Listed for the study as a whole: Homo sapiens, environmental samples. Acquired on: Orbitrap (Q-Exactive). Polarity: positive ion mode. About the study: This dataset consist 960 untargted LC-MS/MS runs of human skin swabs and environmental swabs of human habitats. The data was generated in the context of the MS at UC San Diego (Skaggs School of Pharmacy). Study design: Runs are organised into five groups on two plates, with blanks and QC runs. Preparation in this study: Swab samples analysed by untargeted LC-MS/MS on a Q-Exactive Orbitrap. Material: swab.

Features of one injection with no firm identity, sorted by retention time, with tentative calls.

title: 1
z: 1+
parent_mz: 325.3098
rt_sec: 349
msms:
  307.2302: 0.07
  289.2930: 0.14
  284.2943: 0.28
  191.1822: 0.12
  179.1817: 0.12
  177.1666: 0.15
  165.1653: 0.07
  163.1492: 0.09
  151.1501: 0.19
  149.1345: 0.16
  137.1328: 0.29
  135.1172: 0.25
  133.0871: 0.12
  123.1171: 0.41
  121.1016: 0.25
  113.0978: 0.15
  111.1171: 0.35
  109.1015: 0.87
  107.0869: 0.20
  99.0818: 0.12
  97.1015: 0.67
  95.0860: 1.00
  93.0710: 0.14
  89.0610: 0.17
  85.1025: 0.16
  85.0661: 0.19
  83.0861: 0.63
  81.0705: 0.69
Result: Fragments with one fitting formula: 137.1328 C10H17+, 123.1171 C9H15+, 121.1016 C9H13+, 111.1171 C8H15+, 109.1015 C8H13+, 97.1015 C7H13+, 95.0860 C7H11+, 93.0710 C7H9+, 83.0861 C6H11+, 81.0705 C6H9+. No formula scored well. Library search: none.

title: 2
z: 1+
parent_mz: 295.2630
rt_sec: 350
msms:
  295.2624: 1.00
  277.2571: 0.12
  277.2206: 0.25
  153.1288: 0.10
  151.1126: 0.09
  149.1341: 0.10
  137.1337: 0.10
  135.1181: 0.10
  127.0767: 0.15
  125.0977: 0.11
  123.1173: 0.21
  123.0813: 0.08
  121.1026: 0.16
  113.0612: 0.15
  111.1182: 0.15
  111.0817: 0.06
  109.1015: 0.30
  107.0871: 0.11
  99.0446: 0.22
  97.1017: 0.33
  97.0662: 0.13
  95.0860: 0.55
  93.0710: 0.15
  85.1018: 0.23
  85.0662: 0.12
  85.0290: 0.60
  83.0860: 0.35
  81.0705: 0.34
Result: Fragments with one fitting formula: 151.1126 C10H15O+, 137.1337 C10H17+, 135.1181 C10H15+, 123.1173 C9H15+, 123.0813 C8H11O+, 109.1015 C8H13+, 99.0446 C5H7O2+, 97.1017 C7H13+, 95.0860 C7H11+, 93.0710 C7H9+, 85.1018 C6H13+, 85.0290 C4H5O2+, 83.0860 C6H11+, 81.0705 C6H9+. Formula candidates: C19H35O2+ (score 0.49, explains 60%). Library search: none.

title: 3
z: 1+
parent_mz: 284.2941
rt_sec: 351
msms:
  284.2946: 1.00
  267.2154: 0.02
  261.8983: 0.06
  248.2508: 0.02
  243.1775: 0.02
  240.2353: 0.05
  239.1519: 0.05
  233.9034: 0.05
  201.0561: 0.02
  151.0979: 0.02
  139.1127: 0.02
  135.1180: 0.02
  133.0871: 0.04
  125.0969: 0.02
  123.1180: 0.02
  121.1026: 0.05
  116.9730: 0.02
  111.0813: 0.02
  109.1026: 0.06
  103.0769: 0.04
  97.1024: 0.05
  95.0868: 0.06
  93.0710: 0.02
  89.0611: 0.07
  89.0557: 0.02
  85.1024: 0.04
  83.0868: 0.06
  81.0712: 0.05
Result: The ion is C18H38NO+.

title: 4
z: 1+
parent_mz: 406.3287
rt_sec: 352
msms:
  406.3289: 1.00  # precursor
  361.3268: 0.26
  360.3235: 0.79  # C22H43NNaO+ (CH2O2 lost)
  89.0602: 0.03
Result: Likely formula C23H45NO3 ([M+Na]+, ion C23H45NNaO3+). Another ion of the same compound would help confirm this. Estimated probability 0.75.

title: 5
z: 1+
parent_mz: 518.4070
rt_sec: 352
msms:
  503.3108: 0.07
  484.3783: 0.22
  483.3682: 0.63  # C28H51O6+ (H2O + NH3 lost)
  454.8339: 0.05
  349.8817: 0.05
  314.2808: 0.08
  313.2732: 0.40
  245.1389: 0.51  # C12H21O5+
  228.1343: 0.11
  227.1278: 0.69  # C12H19O4+
  189.1124: 0.43  # C9H17O4+
  177.1143: 0.27
  171.1031: 0.05  # C9H15O3+
  133.0860: 0.79
  125.0961: 0.35  # C8H13O+
  110.0727: 0.31
  109.1025: 0.07  # C8H13+
  107.0867: 0.05  # C8H11+
  97.1024: 0.22  # C7H13+
  95.0864: 0.12  # C7H11+
  89.0602: 1.00
  87.0454: 0.21
  85.1024: 0.09  # C6H13+
  85.0773: 0.06
  83.0866: 0.08  # C6H11+
  81.0708: 0.10  # C6H9+
Result: Ion formula probably C28H56NO7+.

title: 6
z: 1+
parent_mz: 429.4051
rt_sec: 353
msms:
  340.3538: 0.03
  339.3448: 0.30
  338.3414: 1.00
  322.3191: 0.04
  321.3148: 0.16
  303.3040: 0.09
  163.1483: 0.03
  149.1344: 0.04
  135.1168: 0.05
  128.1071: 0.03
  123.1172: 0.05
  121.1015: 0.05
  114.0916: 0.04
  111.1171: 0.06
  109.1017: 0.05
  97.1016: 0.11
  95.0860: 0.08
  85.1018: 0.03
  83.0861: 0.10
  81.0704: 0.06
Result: Fragments with one fitting formula: 135.1168 C10H15+, 111.1171 C8H15+, 97.1016 C7H13+, 95.0860 C7H11+, 83.0861 C6H11+, 81.0704 C6H9+. No formula scored well. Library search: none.

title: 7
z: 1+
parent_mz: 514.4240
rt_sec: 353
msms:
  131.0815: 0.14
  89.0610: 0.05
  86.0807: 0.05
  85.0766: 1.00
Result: Fragments with one fitting formula: 131.0815 C5H11N2O2+, 85.0766 C4H9N2+. No formula scored well. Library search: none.

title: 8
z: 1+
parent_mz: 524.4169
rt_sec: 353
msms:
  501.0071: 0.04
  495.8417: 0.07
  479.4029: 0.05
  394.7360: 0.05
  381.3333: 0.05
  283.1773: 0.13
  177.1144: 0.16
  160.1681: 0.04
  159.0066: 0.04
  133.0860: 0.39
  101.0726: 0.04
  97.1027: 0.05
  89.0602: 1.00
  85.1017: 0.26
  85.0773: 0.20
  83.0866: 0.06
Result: Fragments with one fitting formula: 89.0602 C4H9O2+, 85.1017 C6H13+, 83.0866 C6H11+. Formula candidates: C27H58NO8+ (score 0.39, explains 49%). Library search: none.
